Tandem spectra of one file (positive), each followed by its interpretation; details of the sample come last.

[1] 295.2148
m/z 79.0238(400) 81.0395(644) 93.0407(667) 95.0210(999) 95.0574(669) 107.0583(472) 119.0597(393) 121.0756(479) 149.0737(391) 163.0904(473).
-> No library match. No confident formula. By mass alone: 121.0756 C7H9N2+, 119.0597 C7H7N2+. Retention 4.2 min.

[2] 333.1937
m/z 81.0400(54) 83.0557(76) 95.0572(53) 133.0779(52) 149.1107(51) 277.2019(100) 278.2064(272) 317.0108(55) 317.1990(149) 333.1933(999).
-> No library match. No confident formula. Retention 4.4 min.

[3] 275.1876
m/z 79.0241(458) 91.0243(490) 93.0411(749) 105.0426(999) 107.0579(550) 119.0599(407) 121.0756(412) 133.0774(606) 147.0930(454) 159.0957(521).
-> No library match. No confident formula. By mass alone: 121.0756 C7H9N2+, 119.0599 C7H7N2+. Retention 4.4 min.

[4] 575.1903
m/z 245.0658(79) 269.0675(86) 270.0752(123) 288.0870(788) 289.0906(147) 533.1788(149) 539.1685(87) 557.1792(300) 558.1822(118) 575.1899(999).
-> C32H31O10+; most likely C32H30O10 as [M+H]+. No structure assigned. Retention 4.4 min.

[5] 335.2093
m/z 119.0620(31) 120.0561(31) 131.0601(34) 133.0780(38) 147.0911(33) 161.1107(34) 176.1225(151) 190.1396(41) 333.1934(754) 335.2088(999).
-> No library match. Formula candidates: C17H27N4O3+, score 0.15. Retention 4.5 min.

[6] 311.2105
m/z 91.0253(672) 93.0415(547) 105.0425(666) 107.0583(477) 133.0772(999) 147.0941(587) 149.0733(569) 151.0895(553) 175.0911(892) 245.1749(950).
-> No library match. No confident formula. Retention 4.2 min.

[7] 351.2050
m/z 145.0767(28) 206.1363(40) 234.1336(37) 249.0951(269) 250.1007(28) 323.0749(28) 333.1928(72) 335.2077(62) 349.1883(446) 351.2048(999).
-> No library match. No confident formula. Neutral losses: H2O to 333.1928. Retention 4.1 min.

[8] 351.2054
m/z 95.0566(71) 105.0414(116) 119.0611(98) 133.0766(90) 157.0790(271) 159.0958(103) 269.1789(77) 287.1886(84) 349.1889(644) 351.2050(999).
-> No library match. Formula candidates: C14H31N4O4S+, score 0.16. Neutral losses: CH2O2 + H2O to 287.1886. Retention 4.0 min.

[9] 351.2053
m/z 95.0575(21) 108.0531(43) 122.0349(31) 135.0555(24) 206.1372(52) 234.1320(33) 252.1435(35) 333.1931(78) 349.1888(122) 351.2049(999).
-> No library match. No confident formula. Neutral losses: H2O to 333.1931. By mass alone: 122.0349 C5H4N3O+. Retention 4.0 min.

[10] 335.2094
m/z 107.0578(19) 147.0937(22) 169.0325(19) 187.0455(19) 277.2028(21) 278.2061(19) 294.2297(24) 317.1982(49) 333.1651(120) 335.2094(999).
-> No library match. No confident formula. Neutral losses: H2O to 317.1982. Retention 4.5 min.

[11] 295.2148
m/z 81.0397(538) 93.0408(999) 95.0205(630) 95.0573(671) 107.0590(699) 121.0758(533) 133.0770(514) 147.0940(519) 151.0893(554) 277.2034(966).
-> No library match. No confident formula. Neutral losses: H2O to 277.2034. By mass alone: 121.0758 C7H9N2+. Retention 4.7 min.

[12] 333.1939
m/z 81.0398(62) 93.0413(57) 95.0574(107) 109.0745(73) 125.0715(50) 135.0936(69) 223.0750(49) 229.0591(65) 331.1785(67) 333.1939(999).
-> Tentative composition C17H25N4O3+. A better scan would help confirm this. Retention 4.8 min.

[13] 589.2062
m/z 260.0904(530)[C11H16O7+•] 261.0938(90) 269.0677(85) 284.0917(178) 529.1831(214)[C29H30NaO8+ loss of C2H4O2] 547.1945(461)[C29H32NaO9+ loss of C2H2O] 548.1976(165) 571.1952(349)[C31H32NaO9+ loss of H2O] 572.1982(140) 589.2057(999)[precursor].
-> Tentative composition C31H34NaO10+. Estimated probability 0.81. Retention 4.1 min.
Ranked candidates for C31H34O10 [M+Na]+: COc1cc(C2CC(=O)Oc3cc4c(c(O)c32)C(=O)OC(C)CCCC(=O)CCCC=C4)cc(OC)c1OC(C)=O: 34%; other: 66%

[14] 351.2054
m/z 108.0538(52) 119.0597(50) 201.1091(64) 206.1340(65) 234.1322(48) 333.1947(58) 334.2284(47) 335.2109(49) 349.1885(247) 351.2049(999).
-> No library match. No confident formula. Neutral losses: H2O to 333.1947. By mass alone: 119.0597 C7H7N2+. Retention 4.0 min.

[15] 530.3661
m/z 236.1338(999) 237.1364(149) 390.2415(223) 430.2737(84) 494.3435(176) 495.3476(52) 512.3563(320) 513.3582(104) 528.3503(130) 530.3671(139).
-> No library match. No confident formula. Neutral losses: H2O to 512.3563, 2 H2O to 494.3435. Retention 4.1 min.

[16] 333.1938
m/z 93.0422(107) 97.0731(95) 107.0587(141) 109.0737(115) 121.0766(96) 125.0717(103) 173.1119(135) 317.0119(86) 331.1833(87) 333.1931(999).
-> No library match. No confident formula. By mass alone: 125.0717 C6H9N2O+. Retention 4.4 min.

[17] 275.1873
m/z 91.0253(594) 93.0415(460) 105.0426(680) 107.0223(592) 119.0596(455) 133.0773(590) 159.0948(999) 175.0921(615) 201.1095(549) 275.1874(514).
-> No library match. No confident formula. By mass alone: 119.0596 C7H7N2+. Retention 4.4 min.

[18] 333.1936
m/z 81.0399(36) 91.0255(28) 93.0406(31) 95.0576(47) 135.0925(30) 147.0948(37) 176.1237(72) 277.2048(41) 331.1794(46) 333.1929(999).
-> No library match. No confident formula. Retention 4.5 min.

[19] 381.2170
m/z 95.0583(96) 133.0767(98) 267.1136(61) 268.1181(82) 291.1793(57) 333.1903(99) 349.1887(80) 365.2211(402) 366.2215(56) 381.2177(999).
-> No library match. Formula candidates: C15H33N4O5S+, score 0.14. Neutral losses: CH4O to 349.1887. Retention 4.3 min.

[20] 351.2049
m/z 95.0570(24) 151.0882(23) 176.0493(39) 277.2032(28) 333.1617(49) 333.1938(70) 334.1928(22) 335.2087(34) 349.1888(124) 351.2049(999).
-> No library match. No confident formula. Neutral losses: H2O to 333.1938, C2H2O3 to 277.2032. Retention 4.2 min.

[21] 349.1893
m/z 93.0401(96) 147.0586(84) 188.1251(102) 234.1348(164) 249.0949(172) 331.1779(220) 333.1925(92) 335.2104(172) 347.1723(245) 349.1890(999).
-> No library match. No confident formula. Neutral losses: H2O to 331.1779. Retention 4.2 min.

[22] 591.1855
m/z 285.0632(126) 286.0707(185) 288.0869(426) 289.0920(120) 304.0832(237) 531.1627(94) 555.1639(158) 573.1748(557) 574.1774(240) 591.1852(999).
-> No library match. No confident formula. Neutral losses: H2O to 573.1748, 2 H2O to 555.1639, C2H4O2 to 531.1627. Retention 4.0 min.

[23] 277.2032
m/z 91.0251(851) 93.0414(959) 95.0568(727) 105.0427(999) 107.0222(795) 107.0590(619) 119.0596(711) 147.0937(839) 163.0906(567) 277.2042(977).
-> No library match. No confident formula. By mass alone: 119.0596 C7H7N2+. Retention 4.5 min.

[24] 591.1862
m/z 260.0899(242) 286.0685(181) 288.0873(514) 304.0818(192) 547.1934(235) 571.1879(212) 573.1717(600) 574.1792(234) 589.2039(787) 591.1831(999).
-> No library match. No confident formula. Neutral losses: CO2 to 547.1934. Retention 4.1 min.

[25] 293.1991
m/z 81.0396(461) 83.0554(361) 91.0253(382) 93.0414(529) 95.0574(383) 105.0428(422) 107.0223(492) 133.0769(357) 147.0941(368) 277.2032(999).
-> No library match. No confident formula. Retention 4.4 min.

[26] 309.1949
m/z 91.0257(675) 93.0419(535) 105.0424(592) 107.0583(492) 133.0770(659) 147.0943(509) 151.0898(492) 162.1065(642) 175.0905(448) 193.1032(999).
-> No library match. No confident formula. Retention 4.2 min.

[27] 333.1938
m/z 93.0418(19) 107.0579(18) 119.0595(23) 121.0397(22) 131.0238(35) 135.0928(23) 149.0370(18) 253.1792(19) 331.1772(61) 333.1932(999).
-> Tentative composition C17H25N4O3+. A better scan would help confirm this. Retention 4.8 min.

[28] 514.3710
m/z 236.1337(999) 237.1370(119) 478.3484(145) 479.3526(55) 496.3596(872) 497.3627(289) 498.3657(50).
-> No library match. No confident formula. Neutral losses: H2O to 496.3596, 2 H2O to 478.3484. Retention 4.3 min.

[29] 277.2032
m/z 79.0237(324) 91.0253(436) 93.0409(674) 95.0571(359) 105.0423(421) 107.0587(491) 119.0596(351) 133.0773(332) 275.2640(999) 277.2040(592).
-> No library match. No confident formula. By mass alone: 119.0596 C7H7N2+. Retention 4.2 min.

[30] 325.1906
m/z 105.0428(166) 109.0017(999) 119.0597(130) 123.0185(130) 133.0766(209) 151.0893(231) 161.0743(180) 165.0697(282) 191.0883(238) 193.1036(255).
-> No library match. No confident formula. By mass alone: 123.0185 C5H3N2O2+, 119.0597 C7H7N2+. Retention 4.3 min.

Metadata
Sample origin: Cortinarius cinnamomeus
Acquired on: impact HD
Material: mushroom fruiting body tissue
Setting: wild collected, mushroom festival, rural
Extract: methanol
Study: Mount Pisgah Mushrooms 2019 Samples
Tags: Mushrooms, Mount Pisgah
